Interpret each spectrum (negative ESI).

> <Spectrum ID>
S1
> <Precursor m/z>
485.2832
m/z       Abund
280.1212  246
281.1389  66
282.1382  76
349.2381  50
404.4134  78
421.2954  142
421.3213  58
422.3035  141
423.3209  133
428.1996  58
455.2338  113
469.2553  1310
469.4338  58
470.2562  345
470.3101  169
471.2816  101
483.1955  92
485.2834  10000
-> Tentative composition C29H42O4P-. This spectrum alone may not be enough to confirm it. RT 1.8 min. CE 20.

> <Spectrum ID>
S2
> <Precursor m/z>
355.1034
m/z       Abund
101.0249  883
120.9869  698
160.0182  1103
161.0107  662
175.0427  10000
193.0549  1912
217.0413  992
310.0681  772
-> Tentative composition C16H19O9-. This scan alone may not settle the call. Much of the strong signal is not assigned to this ion. RT 0.3 min. CE 20.

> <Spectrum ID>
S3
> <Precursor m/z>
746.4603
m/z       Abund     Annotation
119.9735  433
140.0136  237
149.0999  227
153.0058  526
196.0438  856
231.1752  217
249.1974  1004
255.2394  2712
256.2422  258
257.2499  485       C16H33O2-
267.1990  10000     C19H25N-•
268.1694  217
268.1934  1350
268.2203  371
275.1604  443
293.1765  2751      C17H25O4-
294.1840  1495
311.1900  5146      C20H25NO2-•
312.1878  1176
401.0970  681
452.2762  1567      C21H43NO7P-
490.2256  453
529.5156  309
585.3042  217
687.4435  206
735.9817  289
746.4641  7280      C38H69NO11P- precursor
-> Tentatively the lipid PE 32:3;O (C37H68NO9P, [M+HCOO]-). Estimated probability 0.56. RT 2.5 min. CE 20.

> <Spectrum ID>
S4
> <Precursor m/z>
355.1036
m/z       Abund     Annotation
104.9588  7295
134.0374  919
160.0168  6226
161.0157  5459
161.0300  1071
175.0406  10000     C10H7O3- (C6H12O6 lost)
233.0525  1377
-> C16H19O9-; most likely C16H20O9 as [M-H]-. No structure assigned. Class: Cinnamic acids and derivatives. Estimated probability 0.85. RT 0.3 min. CE 20.
Chance of each structure for C16H20O9 [M-H]-: COc1cc(C=CC(=O)OC2C(O)OC(CO)C(O)C2O)ccc1O, p=0.16; 6-O-Feruloylglucose, COc1cc(C=CC(=O)OCC(O)C(O)C(O)C(O)C=O)ccc1O, p=0.11; COc1cc(C=CC(=O)OC2(CO)OC(CO)C(O)C2O)ccc1O, p=0.04; not listed, p=0.69

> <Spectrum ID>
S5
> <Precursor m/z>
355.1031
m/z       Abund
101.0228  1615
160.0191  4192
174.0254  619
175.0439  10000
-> Tentative composition C16H19O9-. This scan alone may not settle the call. Much of the strong signal is not assigned to this ion. RT 0.2 min. CE 20.

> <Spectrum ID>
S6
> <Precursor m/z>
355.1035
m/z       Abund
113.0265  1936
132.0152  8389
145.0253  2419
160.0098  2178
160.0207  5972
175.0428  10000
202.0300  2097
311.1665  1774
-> Tentative composition C16H19O9-. This scan alone may not settle the call. Much of the strong signal is not assigned to this ion. RT 0.3 min. CE 20.

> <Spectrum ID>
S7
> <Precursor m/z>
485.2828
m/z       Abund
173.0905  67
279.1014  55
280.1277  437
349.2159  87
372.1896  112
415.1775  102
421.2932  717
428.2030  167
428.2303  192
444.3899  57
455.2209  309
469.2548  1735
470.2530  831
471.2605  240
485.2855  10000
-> Tentative composition C29H42O4P-. This spectrum alone may not be enough to confirm it. RT 1.8 min. CE 20.

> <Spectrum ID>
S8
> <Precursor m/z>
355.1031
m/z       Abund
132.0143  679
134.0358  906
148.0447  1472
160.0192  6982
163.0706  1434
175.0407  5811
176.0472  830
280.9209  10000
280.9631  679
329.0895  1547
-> C16H19O9-; most likely C16H20O9 as [M-H]-. No structure assigned. Much of the strong signal is not assigned to this ion. RT 0.2 min. CE 20.

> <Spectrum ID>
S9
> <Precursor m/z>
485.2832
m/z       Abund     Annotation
192.9875  54
268.7968  87
318.7664  131
330.0925  81
413.1909  269       C24H30O4P- (C5H12 lost)
421.3097  745
422.3202  95
427.2082  87
430.2388  135
455.2292  51
467.2726  78        C29H40O3P- (H2O lost)
469.2537  1716      C28H38O4P- (CH4 lost)
470.2542  417
485.2846  10000     C29H42O4P- precursor
-> Tentative composition C29H42O4P-. This spectrum alone may not be enough to confirm it. Estimated probability 0.61. RT 1.8 min. CE 20.
Chance of each structure for C29H43O4P [M-H]-: CC(C)(C)c1cc2c(c(C(C)(C)C)c1)OP(=O)(O)Oc1c(cc(C(C)(C)C)cc1C(C)(C)C)C2, p=0.33; not listed, p=0.67

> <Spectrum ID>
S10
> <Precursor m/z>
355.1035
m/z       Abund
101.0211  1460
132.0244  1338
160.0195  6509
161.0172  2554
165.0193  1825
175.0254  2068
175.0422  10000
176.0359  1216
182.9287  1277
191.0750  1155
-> Tentative composition C16H19O9-. This scan alone may not settle the call. Much of the strong signal is not assigned to this ion. RT 0.3 min. CE 20.

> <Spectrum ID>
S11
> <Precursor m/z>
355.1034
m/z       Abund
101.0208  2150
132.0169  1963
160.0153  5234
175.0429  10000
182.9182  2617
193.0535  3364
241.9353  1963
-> Tentative composition C16H19O9-. This scan alone may not settle the call. Much of the strong signal is not assigned to this ion. RT 0.3 min. CE 20.

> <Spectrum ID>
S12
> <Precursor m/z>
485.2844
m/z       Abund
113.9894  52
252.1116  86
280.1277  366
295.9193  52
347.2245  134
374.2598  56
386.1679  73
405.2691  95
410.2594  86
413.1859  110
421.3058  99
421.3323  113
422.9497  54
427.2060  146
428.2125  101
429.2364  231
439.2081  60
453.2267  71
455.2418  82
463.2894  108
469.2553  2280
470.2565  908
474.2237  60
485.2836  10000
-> Tentative composition C29H42O4P-. This spectrum alone may not be enough to confirm it. RT 1.8 min. CE 20.

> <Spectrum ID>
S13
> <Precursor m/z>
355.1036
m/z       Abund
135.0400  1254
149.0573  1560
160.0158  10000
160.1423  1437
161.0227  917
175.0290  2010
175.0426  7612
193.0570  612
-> Tentative composition C16H19O9-. This scan alone may not settle the call. Much of the strong signal is not assigned to this ion. RT 0.3 min. CE 20.

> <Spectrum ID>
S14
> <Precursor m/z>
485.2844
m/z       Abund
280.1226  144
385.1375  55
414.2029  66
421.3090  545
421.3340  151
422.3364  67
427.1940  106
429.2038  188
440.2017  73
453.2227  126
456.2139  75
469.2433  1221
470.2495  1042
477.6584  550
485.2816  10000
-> Tentative composition C29H42O4P-. This spectrum alone may not be enough to confirm it. RT 1.8 min. CE 20.

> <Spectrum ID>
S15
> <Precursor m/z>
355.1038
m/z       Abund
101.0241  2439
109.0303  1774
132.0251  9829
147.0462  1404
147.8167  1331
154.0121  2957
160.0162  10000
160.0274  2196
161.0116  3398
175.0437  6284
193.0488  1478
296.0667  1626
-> C16H19O9-; most likely C16H20O9 as [M-H]-. No structure assigned. Much of the strong signal is not assigned to this ion. RT 0.3 min. CE 20.

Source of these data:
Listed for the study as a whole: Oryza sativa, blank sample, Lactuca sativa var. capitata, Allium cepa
Instrument: Waters Xevo G2 Q-Tof
This injection: growth med: soil (promix and vermiculite); tissue: leaf, stem; organism: Allium cepa; cultivar: Fresh red
Project: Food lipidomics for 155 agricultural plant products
